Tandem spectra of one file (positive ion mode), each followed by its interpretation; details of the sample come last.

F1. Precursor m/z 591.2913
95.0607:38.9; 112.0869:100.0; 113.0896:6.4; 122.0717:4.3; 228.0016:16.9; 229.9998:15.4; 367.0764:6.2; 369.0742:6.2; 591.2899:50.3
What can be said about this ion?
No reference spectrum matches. No confident formula. Fragments with one fitting formula: 112.0869 C5H10N3+, 95.0607 C5H7N2+. Eluted at 663 s.

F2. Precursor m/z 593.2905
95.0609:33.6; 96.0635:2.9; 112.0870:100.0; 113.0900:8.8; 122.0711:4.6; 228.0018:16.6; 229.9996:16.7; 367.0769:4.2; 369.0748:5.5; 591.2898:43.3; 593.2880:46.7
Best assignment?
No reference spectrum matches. No confident formula. Fragments with one fitting formula: 112.0870 C5H10N3+, 95.0609 C5H7N2+. Eluted at 664 s.

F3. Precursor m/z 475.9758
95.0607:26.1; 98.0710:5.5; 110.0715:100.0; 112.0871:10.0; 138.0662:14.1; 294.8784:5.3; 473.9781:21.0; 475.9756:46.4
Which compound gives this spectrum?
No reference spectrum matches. No confident formula. Fragments with one fitting formula: 138.0662 C6H8N3O+, 112.0871 C5H10N3+, 110.0715 C5H8N3+, 98.0710 C4H8N3+, 95.0607 C5H7N2+. Eluted at 680 s.

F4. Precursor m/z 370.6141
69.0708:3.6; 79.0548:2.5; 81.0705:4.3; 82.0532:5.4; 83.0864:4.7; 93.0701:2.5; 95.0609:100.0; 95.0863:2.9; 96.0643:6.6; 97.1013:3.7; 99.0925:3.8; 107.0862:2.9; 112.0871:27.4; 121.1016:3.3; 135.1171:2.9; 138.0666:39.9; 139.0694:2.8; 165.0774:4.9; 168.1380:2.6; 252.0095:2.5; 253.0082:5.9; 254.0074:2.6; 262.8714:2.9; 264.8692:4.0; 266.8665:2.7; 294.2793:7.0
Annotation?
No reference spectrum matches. No confident formula. Fragments with one fitting formula: 138.0666 C6H8N3O+, 112.0871 C5H10N3+, 95.0609 C5H7N2+. Eluted at 683 s.

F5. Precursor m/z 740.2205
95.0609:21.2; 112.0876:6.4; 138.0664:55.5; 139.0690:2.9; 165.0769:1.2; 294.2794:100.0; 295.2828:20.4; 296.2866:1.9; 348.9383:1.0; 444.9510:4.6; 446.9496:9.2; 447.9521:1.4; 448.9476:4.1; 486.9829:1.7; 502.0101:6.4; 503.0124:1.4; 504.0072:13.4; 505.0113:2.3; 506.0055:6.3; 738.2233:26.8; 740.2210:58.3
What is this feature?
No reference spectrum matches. No confident formula. Fragments with one fitting formula: 138.0664 C6H8N3O+, 95.0609 C5H7N2+. Eluted at 683 s.

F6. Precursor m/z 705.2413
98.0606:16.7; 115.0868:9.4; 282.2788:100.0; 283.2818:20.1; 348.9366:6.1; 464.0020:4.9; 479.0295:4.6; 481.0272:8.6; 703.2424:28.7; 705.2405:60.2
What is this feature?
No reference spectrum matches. No confident formula. Fragments with one fitting formula: 115.0868 C5H11N2O+, 98.0606 C5H8NO+. Eluted at 687 s.

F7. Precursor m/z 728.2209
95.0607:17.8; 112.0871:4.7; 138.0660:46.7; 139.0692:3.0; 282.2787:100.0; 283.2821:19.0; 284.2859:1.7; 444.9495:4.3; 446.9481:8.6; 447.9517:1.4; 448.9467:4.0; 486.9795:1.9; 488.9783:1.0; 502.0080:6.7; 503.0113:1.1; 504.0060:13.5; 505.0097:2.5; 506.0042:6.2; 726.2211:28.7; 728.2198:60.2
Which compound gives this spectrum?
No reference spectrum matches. No confident formula. Fragments with one fitting formula: 138.0660 C6H8N3O+, 95.0607 C5H7N2+. Eluted at 692 s.

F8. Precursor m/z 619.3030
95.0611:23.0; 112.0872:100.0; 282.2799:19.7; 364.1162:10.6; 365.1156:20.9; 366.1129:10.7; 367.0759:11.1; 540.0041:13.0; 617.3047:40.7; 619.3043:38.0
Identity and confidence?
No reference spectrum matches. No confident formula. Fragments with one fitting formula: 112.0872 C5H10N3+, 95.0611 C5H7N2+. Eluted at 692 s.

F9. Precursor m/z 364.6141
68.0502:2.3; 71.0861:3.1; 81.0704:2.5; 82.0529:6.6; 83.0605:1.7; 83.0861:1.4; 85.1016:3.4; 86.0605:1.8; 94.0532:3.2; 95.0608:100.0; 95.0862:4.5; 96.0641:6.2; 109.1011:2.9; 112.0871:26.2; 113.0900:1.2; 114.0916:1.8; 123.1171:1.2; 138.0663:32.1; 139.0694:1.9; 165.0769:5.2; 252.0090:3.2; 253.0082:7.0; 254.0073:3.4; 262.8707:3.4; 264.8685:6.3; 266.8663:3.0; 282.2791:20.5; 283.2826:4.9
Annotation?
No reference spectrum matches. No confident formula. Fragments with one fitting formula: 138.0663 C6H8N3O+, 112.0871 C5H10N3+, 95.0608 C5H7N2+. Eluted at 693 s.

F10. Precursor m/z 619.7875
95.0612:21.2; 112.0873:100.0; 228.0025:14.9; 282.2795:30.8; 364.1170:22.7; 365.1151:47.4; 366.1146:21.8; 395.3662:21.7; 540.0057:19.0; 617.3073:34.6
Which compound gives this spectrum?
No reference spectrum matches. No confident formula. Fragments with one fitting formula: 112.0873 C5H10N3+, 95.0612 C5H7N2+. Eluted at 694 s.

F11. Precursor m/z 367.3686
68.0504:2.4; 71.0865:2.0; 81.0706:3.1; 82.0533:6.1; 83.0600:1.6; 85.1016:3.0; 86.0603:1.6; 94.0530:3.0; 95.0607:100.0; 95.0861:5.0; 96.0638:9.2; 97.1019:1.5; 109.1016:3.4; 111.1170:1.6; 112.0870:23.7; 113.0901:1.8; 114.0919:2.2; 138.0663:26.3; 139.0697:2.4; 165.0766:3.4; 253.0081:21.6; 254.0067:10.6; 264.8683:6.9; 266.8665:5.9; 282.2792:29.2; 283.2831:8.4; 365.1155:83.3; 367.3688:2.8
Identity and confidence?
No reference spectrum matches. No confident formula. Fragments with one fitting formula: 138.0663 C6H8N3O+, 112.0870 C5H10N3+, 95.0861 C7H11+, 95.0607 C5H7N2+. Eluted at 694 s.

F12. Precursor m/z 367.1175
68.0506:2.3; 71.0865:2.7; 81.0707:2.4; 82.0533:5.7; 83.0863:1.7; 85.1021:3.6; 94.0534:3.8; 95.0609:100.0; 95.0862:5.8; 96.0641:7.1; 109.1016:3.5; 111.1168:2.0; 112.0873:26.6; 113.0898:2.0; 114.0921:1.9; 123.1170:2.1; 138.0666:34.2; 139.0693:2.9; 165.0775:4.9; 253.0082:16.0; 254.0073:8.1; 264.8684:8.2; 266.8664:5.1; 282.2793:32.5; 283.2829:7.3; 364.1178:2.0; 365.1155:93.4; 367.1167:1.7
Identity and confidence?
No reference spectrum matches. No confident formula. Fragments with one fitting formula: 138.0666 C6H8N3O+, 95.0862 C7H11+, 95.0609 C5H7N2+. Eluted at 697 s.

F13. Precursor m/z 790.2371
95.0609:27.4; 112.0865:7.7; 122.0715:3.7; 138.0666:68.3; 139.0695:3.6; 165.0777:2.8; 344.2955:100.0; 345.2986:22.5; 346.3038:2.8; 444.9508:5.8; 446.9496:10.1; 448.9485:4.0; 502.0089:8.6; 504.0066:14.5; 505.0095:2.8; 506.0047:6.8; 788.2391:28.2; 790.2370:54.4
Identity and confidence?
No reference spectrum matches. No confident formula. Fragments with one fitting formula: 138.0666 C6H8N3O+, 112.0865 C5H10N3+, 95.0609 C5H7N2+. Eluted at 714 s.

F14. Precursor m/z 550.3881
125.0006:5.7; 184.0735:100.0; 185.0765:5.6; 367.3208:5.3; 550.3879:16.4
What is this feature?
Probably LPC 20:1, C28H56NO7P, as [M+H]+. Estimated probability 0.78. Eluted at 717 s.

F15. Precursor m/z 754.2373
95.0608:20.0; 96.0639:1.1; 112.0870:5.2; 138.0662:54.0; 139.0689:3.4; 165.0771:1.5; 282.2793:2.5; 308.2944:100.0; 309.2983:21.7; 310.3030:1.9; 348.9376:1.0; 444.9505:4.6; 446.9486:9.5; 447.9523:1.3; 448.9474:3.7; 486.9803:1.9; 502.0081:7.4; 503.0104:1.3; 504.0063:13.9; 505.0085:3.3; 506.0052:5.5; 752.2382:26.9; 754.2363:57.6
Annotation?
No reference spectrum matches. No confident formula. Fragments with one fitting formula: 138.0662 C6H8N3O+, 112.0870 C5H10N3+, 95.0608 C5H7N2+. Eluted at 717 s.

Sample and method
Species: Verongula (sponge)
Run details: setting: Florida Keys; extract: dichloromethane-methanol (1:1); material: frozen sponge tissue; method: C18 reversed phase, positive ESI, Bruker ImpactII Qq-TOF
Title: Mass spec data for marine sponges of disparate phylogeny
Tags: Marine sponge, Natural products
Accession: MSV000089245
